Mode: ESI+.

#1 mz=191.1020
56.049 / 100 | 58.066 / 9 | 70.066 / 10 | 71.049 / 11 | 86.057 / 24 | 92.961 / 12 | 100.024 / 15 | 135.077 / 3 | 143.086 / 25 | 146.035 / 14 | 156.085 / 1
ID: Tentative composition C7H15N2O4+. Confidence 0.68. tR 14.0 min.
Assigned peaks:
56.049 = C3H6N+ (C4H9NO4 lost)
71.049 = C4H7O+ (C3H8N2O3 lost)

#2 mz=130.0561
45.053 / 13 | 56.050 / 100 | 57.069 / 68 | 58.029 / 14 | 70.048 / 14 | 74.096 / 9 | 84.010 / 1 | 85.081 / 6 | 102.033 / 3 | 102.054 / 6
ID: Small ions: 57.069 C4H9+, 56.050 C3H6N+. Formula: undetermined. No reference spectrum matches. tR 14.2 min.

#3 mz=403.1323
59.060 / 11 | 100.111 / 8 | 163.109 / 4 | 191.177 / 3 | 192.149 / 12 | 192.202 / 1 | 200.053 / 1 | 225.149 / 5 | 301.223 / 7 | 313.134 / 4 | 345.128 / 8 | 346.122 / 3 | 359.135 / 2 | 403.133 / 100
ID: Likely EGTA, O=C(O)CN(CCOCCOCCN(CC(=O)O)CC(=O)O)CC(=O)O (C14H24N2O10, [M+Na]+). Confidence 0.71. tR 14.2 min.
Assigned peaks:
59.060 = C2H7N2+
163.109 = C9H16NaO+
200.053 = C6H11NNaO5+
225.149 = C13H21O3+ (CH3N2NaO7 lost)
403.133 = C14H24N2NaO10+ (precursor)
Chance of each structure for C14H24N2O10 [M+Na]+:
EGTA, O=C(O)CN(CCOCCOCCN(CC(=O)O)CC(=O)O)CC(=O)O (71%)
none of these (29%)

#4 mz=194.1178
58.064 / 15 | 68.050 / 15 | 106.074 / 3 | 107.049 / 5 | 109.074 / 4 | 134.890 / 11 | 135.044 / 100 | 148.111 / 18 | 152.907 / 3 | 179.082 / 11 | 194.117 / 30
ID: [M]+ of C11H16NO2; a weak lead is (4-carboxyphenyl)methyl-trimethylazanium, C[N+](C)(C)Cc1ccc(C(=O)O)cc1 or something close to it. Confidence 0.51. tR 13.7 min.
Assigned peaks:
68.050 = C4H6N+ (C7H10O2 lost)
107.049 = C7H7O+ (C4H9NO lost)
135.044 = C8H7O2+ (C3H9N lost)
148.111 = C10H14N+ (CH2O2 lost)
194.117 = C11H16NO2+ (precursor)
Chance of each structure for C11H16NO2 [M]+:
(4-carboxyphenyl)methyl-trimethylazanium, C[N+](C)(C)Cc1ccc(C(=O)O)cc1 (33%)
(3-carboxyphenyl)methyl-trimethylazanium, C[N+](C)(C)Cc1cccc(C(=O)O)c1 (6%)
none of these (61%)

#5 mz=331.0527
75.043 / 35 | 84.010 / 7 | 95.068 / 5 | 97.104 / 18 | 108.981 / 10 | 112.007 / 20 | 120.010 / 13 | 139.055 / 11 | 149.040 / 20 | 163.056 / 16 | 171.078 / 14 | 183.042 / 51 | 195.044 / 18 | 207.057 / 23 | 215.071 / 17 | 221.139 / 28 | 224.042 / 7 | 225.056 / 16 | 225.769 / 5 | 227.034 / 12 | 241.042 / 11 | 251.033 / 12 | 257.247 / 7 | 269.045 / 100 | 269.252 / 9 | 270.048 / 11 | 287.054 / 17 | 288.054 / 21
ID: Small ions: 139.055 C11H7+, 75.043 C3H7O2+. Formula: undetermined. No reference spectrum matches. tR 14.0 min.

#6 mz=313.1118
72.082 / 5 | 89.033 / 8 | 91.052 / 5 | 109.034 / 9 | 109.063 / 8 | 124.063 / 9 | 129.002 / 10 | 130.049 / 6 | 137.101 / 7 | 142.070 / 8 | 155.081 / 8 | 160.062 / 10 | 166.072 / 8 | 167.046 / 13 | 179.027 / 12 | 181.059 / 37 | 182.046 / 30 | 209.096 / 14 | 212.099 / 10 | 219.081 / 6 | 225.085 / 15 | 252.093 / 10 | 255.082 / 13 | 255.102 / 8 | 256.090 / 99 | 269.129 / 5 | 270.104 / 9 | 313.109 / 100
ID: Small ions: 160.062 C7H6N5+, 155.081 C7H11N2O2+. Formula: undetermined. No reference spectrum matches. tR 14.4 min.

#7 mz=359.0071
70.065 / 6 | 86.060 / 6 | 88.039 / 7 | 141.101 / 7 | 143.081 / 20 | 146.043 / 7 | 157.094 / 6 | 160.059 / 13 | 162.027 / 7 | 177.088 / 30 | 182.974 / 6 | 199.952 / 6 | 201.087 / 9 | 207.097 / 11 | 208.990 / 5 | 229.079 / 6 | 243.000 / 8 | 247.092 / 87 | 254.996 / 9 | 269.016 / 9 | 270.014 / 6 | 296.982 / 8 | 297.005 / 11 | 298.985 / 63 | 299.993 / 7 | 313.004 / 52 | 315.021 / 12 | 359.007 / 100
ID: Precursor loses C2H4O2 to 298.985. Small ions: 86.060 C4H8NO+, 70.065 C4H8N+. Formula: undetermined. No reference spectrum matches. tR 13.8 min.

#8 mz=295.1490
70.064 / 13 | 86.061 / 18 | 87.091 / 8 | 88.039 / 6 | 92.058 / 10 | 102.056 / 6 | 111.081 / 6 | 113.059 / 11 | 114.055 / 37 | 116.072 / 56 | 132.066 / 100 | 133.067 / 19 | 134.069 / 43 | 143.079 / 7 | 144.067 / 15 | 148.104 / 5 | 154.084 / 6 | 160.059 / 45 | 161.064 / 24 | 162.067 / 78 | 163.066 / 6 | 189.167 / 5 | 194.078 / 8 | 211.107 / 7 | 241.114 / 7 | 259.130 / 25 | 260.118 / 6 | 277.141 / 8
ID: Tentative composition C11H23N2O7+. This spectrum alone may not be enough to confirm it. Confidence 0.70. tR 14.3 min.
Assigned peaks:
70.064 = C4H8N+
86.061 = C4H8NO+
88.039 = C3H6NO2+
111.081 = C7H11O+ (C4H12N2O6 lost)
113.059 = C6H9O2+ (C5H14N2O5 lost)
114.055 = C5H8NO2+ (C6H15NO5 lost)
132.066 = C5H10NO3+ (C6H13NO4 lost)
160.059 = C6H10NO4+ (C5H13NO3 lost)
162.067 = C10H10O2+•
259.130 = C11H19N2O5+ (2 H2O lost)

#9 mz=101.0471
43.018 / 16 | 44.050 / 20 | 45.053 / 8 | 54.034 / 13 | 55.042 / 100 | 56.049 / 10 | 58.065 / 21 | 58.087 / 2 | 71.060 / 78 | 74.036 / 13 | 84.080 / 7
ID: Precursor loses HCN to 74.036, CH2O2 to 55.042. Small ions: 54.034 C3H4N+, 43.018 C2H3O+. Formula: undetermined. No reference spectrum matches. tR 14.0 min.

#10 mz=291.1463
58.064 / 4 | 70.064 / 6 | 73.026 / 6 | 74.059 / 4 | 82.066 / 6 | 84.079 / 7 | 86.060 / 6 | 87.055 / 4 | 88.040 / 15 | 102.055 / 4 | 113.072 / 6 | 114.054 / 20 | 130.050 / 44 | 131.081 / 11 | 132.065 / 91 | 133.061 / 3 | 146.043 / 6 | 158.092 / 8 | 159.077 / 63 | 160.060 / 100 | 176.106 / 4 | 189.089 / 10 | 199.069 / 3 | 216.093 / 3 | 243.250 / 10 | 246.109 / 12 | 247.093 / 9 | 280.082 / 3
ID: Small ions: 159.077 C6H11N2O3+, 132.065 C5H10NO3+, 131.081 C5H11N2O2+, 130.050 C5H8NO3+, 88.040 C3H6NO2+, 86.060 C4H8NO+. Formula: undetermined. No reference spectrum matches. tR 14.2 min.

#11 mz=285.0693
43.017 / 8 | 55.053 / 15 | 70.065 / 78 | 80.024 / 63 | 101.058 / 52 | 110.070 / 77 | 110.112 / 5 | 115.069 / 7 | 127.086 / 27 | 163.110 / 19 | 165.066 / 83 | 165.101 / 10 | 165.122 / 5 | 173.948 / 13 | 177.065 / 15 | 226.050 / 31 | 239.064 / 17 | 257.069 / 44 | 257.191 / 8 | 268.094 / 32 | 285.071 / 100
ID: Precursor loses CH2O2 to 239.064. Small ions: 127.086 C6H11N2O+, 80.024 C3H2N3+, 70.065 C4H8N+. Often a marker: 70.065 (proline immonium); isomers are possible. Formula: undetermined. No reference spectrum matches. tR 13.8 min.

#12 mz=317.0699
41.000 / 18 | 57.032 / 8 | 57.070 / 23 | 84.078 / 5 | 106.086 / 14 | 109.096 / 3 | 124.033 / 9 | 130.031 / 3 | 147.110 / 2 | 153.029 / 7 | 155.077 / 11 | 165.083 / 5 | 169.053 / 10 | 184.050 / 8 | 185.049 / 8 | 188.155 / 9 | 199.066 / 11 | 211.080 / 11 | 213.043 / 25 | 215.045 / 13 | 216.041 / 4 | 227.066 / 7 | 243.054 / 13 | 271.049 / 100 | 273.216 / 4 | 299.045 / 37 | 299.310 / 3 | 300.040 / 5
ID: Small ions: 106.086 C4H12NO2+, 57.070 C4H9+. Formula: undetermined. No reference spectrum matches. tR 14.2 min.

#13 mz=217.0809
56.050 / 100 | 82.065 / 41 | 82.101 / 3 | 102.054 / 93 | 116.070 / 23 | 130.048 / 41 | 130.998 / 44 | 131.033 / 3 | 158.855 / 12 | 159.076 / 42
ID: Small ions: 116.070 C5H10NO2+, 82.065 C5H8N+, 56.050 C3H6N+. Formula: undetermined. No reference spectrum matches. tR 13.8 min.

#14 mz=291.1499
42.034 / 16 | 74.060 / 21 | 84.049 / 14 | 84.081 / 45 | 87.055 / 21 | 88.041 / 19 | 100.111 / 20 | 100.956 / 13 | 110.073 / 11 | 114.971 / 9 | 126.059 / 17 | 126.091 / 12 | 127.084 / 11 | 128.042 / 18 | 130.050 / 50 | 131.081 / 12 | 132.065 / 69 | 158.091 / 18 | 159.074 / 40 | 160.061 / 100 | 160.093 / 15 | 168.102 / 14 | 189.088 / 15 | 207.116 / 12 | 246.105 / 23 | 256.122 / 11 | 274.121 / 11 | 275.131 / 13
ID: Small ions: 132.065 C5H10NO3+, 130.050 C5H8NO3+, 100.111 C6H14N+, 87.055 C3H7N2O+, 84.081 C5H10N+, 74.060 C3H8NO+, 42.034 C2H4N+. Often a marker: 84.081 (lysine or pipecolate immonium); isomers are possible. Formula: undetermined. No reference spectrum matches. tR 14.0 min.

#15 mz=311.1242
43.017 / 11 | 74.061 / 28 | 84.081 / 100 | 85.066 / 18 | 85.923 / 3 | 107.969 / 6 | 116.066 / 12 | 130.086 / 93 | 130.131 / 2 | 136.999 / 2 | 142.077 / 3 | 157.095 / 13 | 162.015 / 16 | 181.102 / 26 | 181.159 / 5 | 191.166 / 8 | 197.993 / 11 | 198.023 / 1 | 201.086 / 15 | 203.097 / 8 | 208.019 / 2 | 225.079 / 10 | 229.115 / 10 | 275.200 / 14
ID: Small ions: 84.081 C5H10N+, 74.061 C3H8NO+. Often a marker: 84.081 (lysine or pipecolate immonium); isomers are possible. Formula: undetermined. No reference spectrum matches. tR 13.9 min.

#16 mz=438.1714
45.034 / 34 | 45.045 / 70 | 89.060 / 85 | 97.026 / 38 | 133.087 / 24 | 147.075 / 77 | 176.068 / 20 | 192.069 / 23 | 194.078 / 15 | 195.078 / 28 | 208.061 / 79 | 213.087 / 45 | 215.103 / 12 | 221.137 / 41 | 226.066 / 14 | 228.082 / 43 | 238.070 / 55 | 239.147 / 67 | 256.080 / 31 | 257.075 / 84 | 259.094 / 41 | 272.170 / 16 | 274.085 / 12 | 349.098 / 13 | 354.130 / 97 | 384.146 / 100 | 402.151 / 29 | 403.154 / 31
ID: Tentative composition C16H28N3O11+. Confidence 0.59. tR 13.9 min.
Assigned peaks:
45.034 = C2H5O+
89.060 = C4H9O2+
97.026 = C3H3N3O+•
133.087 = C6H13O3+
192.069 = C13H8N2+•
194.078 = C5H12N3O5+
213.087 = C9H13N2O4+
215.103 = C9H15N2O4+
228.082 = C5H14N3O7+
354.130 = C15H20N3O7+ (CH8O4 lost)
402.151 = C16H24N3O9+ (2 H2O lost)

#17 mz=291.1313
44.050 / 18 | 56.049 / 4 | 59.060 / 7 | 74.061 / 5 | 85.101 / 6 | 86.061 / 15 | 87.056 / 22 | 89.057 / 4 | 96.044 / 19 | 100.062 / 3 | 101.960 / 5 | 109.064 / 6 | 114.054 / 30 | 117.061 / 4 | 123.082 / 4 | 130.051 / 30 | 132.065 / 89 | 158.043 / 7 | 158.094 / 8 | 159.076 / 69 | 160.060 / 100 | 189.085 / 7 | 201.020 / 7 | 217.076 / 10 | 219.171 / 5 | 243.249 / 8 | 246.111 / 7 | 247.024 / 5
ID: [M+H]+ of C10H18N4O6; a weak lead is NC(=O)CN(CCN(CC(=O)O)CC(=O)O)CC(N)=O or something close to it. Class: Carboxylic acids and derivatives. Confidence 0.50. tR 14.3 min.
Assigned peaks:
44.050 = C2H6N+
56.049 = C3H6N+
59.060 = C2H7N2+
74.061 = C3H8NO+
85.101 = C6H13+
87.056 = C3H7N2O+
96.044 = C5H6NO+ (C5H13N3O5 lost)
109.064 = C7H9O+ (C3H10N4O5 lost)
132.065 = C5H10NO3+ (C5H9N3O3 lost)
159.076 = C6H11N2O3+ (C4H8N2O3 lost)
160.060 = C6H10NO4+ (C4H9N3O2 lost)
Chance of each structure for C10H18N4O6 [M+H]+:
NC(=O)CN(CCN(CC(=O)O)CC(=O)O)CC(N)=O (32%)
NC(=O)CN(CCN(CC(N)=O)CC(=O)O)CC(=O)O (15%)
NC(=O)CN(CCN(CNC=O)CC(=O)O)COC=O (4%)
none of these (49%)

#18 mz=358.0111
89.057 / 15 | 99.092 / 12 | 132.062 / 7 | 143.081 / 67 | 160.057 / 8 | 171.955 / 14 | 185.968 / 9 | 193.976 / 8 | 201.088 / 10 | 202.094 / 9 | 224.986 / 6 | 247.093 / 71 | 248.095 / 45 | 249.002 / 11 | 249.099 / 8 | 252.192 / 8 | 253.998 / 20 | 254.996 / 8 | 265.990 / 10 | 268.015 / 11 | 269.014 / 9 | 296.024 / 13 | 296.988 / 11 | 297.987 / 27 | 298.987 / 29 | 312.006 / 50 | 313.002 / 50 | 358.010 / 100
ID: Precursor loses CH2O2 to 312.006. Small ions: 143.081 C6H11N2O2+, 99.092 C5H11N2+. Formula: undetermined. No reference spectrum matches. tR 13.8 min.

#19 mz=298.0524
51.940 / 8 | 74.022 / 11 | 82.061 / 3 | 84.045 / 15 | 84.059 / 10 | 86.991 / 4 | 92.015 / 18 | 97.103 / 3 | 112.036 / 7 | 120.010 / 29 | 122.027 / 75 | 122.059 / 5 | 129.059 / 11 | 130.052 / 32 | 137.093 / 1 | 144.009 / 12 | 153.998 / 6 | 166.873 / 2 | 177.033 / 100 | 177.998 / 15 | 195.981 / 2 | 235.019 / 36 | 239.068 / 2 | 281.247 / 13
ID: [M+H]+ of C8H15N3O5S2; a weak lead is Cystinylglycine, NC(CSSCC(N)C(=O)NCC(=O)O)C(=O)O or something close to it. Class: Carboxylic acids and derivatives. Confidence 0.52. tR 14.4 min.
Assigned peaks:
84.045 = C4H6NO+
122.027 = C3H8NO2S+ (C5H8N2O3S lost)
122.059 = C7H8NO+ (CH8N2O4S2 lost)
130.052 = C8H6N2+•
177.033 = C5H9N2O3S+ (C3H7NO2S lost)
177.998 = C5H8NO2S2+ (C3H8N2O3 lost)
Chance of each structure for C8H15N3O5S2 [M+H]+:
Cystinylglycine, NC(CSSCC(N)C(=O)NCC(=O)O)C(=O)O (52%)
NCC(=O)NC(CSSCC(N)C(=O)O)C(=O)O (18%)
none of these (30%)

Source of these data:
Organism or sample type: Homo sapiens
MS platform: 6545 Q-TOF LC/MS
Study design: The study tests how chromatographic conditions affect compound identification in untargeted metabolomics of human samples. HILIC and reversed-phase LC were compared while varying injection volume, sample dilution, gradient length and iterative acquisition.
This injection: dose: 2 uL injection
Project: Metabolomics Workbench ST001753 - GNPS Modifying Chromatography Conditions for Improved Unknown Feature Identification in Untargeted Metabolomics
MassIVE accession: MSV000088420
